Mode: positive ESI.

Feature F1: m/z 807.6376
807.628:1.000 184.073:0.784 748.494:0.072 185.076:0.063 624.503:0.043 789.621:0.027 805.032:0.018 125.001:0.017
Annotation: Tentatively the lipid SM 42:5;O2 (C47H87N2O6P, [M+H]+). Retention 6.5 min.
Assigned peaks: 807.628 C47H88N2O6P+ precursor; 184.073 C5H15NO4P+

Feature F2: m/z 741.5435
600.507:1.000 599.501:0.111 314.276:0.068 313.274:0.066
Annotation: Ion formula probably C42H78O8P+. Another ion of the same compound would help confirm this. Retention 6.4 min.

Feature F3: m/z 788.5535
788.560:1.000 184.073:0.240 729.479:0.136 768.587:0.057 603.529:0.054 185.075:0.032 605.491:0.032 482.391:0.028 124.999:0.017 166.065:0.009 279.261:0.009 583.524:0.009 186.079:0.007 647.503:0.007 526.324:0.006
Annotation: Ion formula probably C44H80NNaO7P+. Another ion of the same compound would help confirm this. Retention 6.5 min.
Assigned peaks: 788.560 C44H80NNaO7P+ precursor; 729.479 C41H71NaO7P+ (loss of C3H9N)

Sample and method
Organism listed for the study: Homo sapiens/Rattus norvegicus
Method: QTOF positive mode
Dataset: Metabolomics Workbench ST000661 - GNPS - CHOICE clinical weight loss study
